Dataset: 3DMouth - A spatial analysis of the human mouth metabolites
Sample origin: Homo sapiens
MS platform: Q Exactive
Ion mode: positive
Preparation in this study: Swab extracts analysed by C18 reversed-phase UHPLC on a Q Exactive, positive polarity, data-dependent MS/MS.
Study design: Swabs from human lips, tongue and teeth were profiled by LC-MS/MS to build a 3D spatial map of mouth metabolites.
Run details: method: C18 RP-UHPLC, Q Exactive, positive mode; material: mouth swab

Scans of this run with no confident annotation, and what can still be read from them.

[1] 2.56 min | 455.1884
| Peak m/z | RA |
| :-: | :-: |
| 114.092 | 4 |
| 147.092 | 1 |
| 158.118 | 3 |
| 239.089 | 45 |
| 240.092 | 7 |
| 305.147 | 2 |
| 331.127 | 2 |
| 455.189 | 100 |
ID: Best ion formula, uncertain: C20H32NaO10+.

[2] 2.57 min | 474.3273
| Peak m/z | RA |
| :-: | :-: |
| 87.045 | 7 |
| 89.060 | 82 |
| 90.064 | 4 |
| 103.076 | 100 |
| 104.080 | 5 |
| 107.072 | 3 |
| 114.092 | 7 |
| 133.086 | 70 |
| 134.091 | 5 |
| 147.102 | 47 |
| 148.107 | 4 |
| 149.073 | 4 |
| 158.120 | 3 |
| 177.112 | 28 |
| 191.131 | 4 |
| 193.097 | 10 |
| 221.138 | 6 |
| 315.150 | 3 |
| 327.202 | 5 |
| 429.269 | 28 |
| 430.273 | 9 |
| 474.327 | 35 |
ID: C21H48NO10+; most likely C21H44O10 as [M+NH4]+. No structure assigned. Class: Organooxygen compounds. A better scan would help confirm this.
Peaks:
- 87.045: C4H7O2+
- 89.060: C4H9O2+
- 103.076: C5H11O2+
- 133.086: C6H13O3+
- 147.102: C7H15O3+
- 177.112: C8H17O4+
- 221.138: C10H21O5+
- 327.202: C14H31O8+
- 429.269: C19H41O10+ loss of C2H7N
- 474.327: C21H48NO10+ precursor

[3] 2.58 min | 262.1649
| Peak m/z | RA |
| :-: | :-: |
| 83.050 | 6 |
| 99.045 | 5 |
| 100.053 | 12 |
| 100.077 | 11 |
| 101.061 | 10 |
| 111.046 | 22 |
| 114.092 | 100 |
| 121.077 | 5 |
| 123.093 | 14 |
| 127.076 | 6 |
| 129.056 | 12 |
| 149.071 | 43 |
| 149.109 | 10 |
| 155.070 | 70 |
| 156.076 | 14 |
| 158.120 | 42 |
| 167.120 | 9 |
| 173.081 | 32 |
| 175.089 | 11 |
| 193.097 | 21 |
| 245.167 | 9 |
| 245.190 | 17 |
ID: C12H24NO5+; most likely C12H23NO5 as [M+H]+. No structure assigned.
Peaks:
- 83.050: C5H7O+
- 99.045: C5H7O2+
- 100.077: C5H10NO+
- 101.061: C5H9O2+
- 111.046: C6H7O2+
- 114.092: C6H12NO+
- 127.076: C7H11O2+
- 129.056: C6H9O3+
- 158.120: C8H16NO2+
- 173.081: C8H13O4+ loss of C4H11NO

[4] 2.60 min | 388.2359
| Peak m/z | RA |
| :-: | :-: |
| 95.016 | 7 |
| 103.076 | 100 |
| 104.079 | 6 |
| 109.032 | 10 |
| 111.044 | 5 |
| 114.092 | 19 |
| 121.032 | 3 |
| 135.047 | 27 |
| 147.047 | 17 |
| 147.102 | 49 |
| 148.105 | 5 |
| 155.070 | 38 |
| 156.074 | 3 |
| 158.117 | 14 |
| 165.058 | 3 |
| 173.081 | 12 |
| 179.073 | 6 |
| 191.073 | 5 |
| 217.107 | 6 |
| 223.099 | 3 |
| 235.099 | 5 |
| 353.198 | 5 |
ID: No annotation.

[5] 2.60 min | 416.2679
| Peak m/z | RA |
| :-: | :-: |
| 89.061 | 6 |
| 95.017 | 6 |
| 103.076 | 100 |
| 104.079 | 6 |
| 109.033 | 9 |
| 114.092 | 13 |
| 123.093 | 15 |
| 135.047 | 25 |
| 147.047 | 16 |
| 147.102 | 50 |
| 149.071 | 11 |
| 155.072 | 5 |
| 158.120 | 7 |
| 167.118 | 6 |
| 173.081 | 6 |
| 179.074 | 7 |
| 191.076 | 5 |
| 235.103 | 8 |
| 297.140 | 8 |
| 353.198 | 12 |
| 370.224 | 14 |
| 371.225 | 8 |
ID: Precursor loses C2H6O to 370.224. Low-mass fragments fit 158.120 C8H16NO2+, 123.093 C7H11N2+, 89.061 C4H9O2+.

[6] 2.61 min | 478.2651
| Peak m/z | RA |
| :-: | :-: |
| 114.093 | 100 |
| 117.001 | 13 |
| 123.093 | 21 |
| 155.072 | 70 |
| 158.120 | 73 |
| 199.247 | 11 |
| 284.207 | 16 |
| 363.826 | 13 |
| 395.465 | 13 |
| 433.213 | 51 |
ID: Best ion formula, uncertain: C20H41NNaO10+. This ion alone may not settle the call.
Peaks:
- 114.093: C6H12NO+
- 158.120: C8H16NO2+

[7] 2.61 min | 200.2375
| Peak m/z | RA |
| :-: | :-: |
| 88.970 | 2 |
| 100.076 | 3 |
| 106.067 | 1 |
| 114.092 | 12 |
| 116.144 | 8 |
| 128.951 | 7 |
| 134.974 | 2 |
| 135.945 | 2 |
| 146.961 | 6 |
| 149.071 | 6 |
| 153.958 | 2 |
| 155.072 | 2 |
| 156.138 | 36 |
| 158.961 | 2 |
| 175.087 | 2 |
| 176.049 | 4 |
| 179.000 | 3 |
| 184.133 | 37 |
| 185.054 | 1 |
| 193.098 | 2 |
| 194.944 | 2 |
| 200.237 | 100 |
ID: Best ion formula, uncertain: C13H30N+.

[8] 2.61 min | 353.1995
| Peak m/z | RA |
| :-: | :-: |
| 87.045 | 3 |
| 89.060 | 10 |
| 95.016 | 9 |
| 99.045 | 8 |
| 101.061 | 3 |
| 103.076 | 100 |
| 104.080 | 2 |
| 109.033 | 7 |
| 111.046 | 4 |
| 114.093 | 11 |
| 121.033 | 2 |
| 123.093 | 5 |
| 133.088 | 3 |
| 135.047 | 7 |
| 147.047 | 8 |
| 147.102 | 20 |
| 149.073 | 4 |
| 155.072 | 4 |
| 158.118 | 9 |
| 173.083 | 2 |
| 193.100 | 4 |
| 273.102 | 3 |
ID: Low-mass fragments fit 123.093 C7H11N2+, 89.060 C4H9O2+.

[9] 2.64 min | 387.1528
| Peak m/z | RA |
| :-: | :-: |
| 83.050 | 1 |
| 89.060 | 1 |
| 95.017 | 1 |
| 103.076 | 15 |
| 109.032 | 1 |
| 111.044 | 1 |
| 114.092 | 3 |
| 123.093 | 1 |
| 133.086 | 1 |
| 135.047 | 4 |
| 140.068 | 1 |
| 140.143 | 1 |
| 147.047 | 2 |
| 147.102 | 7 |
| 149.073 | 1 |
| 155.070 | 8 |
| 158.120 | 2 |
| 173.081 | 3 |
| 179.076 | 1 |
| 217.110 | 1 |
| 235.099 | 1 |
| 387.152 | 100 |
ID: Best ion formula, uncertain: C18H24N2NaO6+. This ion alone may not settle the call.
Peaks:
- 83.050: C5H7O+
- 89.060: C4H9O2+
- 103.076: C5H11O2+
- 111.044: C6H7O2+
- 114.092: C6H12NO+
- 123.093: C7H11N2+
- 133.086: C6H13O3+
- 140.068: C5H11NNaO2+
- 140.143: C9H18N+
- 147.102: C7H15O3+
- 149.073: C8H9N2O+
- 158.120: C8H16NO2+
- 235.099: C13H15O4+
- 387.152: C18H24N2NaO6+ precursor

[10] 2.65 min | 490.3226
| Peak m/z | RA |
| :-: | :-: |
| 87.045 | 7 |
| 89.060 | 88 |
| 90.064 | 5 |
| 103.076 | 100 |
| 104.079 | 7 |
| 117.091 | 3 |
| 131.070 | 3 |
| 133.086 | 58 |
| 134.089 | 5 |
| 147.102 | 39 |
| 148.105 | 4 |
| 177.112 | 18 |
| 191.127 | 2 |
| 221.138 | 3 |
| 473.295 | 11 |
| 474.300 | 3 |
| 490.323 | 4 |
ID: Likely COCCOCCOCCOCCOCCOCCOCCOCCOCCOCCO (C21H44O11, [M+NH4]+).
Chance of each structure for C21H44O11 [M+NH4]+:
- COCCOCCOCCOCCOCCOCCOCCOCCOCCOCCO 0.75
- something else 0.25
Peaks:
- 87.045: C4H7O2+
- 89.060: C4H9O2+
- 103.076: C5H11O2+ (piece *CCOCCOC)
- 133.086: C6H13O3+
- 147.102: C7H15O3+ (piece *CCOCCOCCOC)
- 177.112: C8H17O4+
- 473.295: C21H45O11+ loss of NH3
- 490.323: C21H48NO11+ precursor

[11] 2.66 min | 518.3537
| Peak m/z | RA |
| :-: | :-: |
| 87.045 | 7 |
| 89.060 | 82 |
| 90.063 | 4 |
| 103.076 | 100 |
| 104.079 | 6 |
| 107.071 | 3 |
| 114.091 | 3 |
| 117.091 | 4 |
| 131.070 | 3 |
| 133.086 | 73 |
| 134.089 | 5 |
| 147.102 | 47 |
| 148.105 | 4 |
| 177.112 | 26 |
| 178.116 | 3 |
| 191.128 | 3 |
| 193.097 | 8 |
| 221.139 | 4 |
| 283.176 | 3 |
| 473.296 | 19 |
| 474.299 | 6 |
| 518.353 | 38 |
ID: Precursor loses C2H7N to 473.296. Low-mass fragments fit 89.060 C4H9O2+, 87.045 C4H7O2+. Often a marker: 89.060 (polyethylene glycol unit); isomers are possible. Tentative formulas, best first: C30H48NO6+, score 0.09.

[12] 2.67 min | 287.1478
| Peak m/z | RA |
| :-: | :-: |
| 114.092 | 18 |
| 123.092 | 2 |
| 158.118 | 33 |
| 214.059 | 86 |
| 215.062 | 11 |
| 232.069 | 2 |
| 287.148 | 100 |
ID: Best ion formula, uncertain: C13H20N4NaO2+. This ion alone may not settle the call.
Peaks:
- 114.092: C6H12NO+
- 158.118: C8H16NO2+
- 214.059: C9H9N3NaO2+ loss of C4H11N
- 287.148: C13H20N4NaO2+ precursor

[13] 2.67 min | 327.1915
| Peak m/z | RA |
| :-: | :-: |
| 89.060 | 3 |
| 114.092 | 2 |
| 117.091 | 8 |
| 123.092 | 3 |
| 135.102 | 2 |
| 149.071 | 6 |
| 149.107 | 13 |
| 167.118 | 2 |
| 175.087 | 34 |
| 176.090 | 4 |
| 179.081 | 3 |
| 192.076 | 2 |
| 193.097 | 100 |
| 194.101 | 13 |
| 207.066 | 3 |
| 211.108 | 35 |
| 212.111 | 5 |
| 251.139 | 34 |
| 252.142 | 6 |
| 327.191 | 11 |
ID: Tentative formulas, best first: C16H27N2O5+, score 0.38.

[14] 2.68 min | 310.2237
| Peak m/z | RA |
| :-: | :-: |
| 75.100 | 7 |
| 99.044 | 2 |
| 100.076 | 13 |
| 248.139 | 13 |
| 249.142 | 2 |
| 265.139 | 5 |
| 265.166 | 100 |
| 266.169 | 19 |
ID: Precursor loses C2H7N to 265.166. Tentative formulas, best first: C14H32NO6+, score 0.37.

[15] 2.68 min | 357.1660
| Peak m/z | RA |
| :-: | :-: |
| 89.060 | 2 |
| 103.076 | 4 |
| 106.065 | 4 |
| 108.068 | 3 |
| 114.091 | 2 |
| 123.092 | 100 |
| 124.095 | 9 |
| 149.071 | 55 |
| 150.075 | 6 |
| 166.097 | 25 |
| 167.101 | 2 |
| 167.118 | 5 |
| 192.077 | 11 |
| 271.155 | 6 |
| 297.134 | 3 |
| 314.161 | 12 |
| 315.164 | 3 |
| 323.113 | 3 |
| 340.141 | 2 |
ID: Best ion formula, uncertain: C17H21N6O3+.
Peaks:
- 123.092: C7H11N2+
- 149.071: C8H9N2O+
- 166.097: C8H12N3O+
- 167.118: C9H15N2O+
- 192.077: C9H10N3O2+
- 314.161: C16H20N5O2+ loss of HNCO

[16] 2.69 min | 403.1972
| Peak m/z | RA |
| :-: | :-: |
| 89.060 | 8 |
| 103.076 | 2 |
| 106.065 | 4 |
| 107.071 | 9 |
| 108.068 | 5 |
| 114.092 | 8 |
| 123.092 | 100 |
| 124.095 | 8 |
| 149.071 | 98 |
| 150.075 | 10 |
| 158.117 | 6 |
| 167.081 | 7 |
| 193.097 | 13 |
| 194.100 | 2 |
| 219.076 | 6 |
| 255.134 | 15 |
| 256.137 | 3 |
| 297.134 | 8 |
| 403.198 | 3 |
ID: Low-mass fragments fit 107.071 C4H11O3+, 89.060 C4H9O2+. Tentative formulas, best first: C20H27N4O5+, score 0.15.

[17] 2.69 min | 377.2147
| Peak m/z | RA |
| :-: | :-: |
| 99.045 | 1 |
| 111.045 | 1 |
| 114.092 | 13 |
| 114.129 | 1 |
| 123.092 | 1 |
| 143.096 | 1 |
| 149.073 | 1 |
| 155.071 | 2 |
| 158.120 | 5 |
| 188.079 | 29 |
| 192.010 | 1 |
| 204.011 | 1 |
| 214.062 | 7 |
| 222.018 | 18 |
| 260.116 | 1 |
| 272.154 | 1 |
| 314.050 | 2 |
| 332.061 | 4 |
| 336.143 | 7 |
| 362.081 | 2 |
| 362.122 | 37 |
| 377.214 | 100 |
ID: Ion formula C16H34NaO8+; adduct and structure open. This ion alone may not settle the call.

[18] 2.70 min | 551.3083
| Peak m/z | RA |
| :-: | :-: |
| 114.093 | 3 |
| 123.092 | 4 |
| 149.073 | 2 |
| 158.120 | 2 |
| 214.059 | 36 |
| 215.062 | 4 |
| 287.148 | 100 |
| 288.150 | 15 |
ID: C26H40N8NaO4+; most likely C13H20N4O2 as [2M+Na]+. No structure assigned. This ion alone may not settle the call.
Peaks:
- 123.092: C7H11N2+

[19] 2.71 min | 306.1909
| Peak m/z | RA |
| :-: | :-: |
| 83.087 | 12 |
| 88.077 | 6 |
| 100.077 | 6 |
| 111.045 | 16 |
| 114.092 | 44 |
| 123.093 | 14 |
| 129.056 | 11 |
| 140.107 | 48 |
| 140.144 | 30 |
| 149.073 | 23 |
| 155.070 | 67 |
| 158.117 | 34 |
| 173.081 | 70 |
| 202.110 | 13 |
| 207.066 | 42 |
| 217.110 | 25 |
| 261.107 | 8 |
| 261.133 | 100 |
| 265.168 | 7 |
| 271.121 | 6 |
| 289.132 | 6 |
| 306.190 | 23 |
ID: Best ion formula, uncertain: C14H28NO6+. A better scan would help confirm this.
Peaks:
- 83.087: C6H11+
- 111.045: C6H7O2+
- 129.056: C6H9O3+
- 158.117: C8H16NO2+
- 173.081: C8H13O4+
- 202.110: C9H16NO4+
- 261.133: C12H21O6+ loss of C2H7N
- 265.168: C12H25O6+ loss of C2H3N
- 306.190: C14H28NO6+ precursor

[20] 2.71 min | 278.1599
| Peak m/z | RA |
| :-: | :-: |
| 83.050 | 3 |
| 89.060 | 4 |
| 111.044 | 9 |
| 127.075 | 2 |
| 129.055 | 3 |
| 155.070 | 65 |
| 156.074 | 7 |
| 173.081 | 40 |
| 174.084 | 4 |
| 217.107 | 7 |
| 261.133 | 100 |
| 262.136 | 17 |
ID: Tentatively 1,4,7,10-tetraoxacyclohexadecane-11,16-dione, O=C1CCCCC(=O)OCCOCCOCCO1 (C12H20O6, [M+NH4]+).
Chance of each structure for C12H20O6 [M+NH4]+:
- 1,4,7,10-tetraoxacyclohexadecane-11,16-dione, O=C1CCCCC(=O)OCCOCCOCCO1 0.61
- something else 0.39
Peaks:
- 89.060: C4H9O2+
- 111.044: C6H7O2+
- 173.081: C8H13O4+
- 217.107: C10H17O5+ loss of C2H7NO
- 261.133: C12H21O6+ loss of NH3

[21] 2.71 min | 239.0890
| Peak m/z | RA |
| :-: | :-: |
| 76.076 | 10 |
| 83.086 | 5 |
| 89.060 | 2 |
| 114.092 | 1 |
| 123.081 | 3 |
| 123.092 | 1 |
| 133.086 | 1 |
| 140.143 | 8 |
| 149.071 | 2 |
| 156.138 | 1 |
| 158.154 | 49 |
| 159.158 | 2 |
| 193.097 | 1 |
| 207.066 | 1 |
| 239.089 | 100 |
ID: Ion formula C10H16NaO5+; adduct and structure open. This ion alone may not settle the call.

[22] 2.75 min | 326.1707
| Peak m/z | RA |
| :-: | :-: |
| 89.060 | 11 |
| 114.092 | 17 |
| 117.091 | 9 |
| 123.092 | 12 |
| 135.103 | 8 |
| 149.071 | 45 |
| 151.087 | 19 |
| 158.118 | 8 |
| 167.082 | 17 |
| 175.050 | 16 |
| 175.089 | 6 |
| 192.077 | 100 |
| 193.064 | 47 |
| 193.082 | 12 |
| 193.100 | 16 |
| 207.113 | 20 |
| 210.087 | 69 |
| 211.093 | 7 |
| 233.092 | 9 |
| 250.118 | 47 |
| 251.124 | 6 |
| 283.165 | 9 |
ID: Best ion formula, uncertain: C15H24N3O5+.
Peaks:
- 89.060: C4H9O2+
- 114.092: C6H12NO+
- 117.091: C6H13O2+
- 123.092: C7H11N2+
- 135.103: C6H15O3+
- 149.071: C8H9N2O+
- 151.087: C8H11N2O+
- 158.118: C8H16NO2+
- 167.082: C8H11N2O2+
- 175.050: C9H7N2O2+
- 175.089: C10H11N2O+
- 192.077: C9H10N3O2+
- 193.064: C9H9N2O3+
- 193.100: C10H13N2O2+
- 207.113: C11H15N2O2+
- 210.087: C9H12N3O3+
- 233.092: C12H13N2O3+ loss of C3H11NO2
- 250.118: C12H16N3O3+ loss of C3H8O2
- 283.165: C14H23N2O4+ loss of HNCO
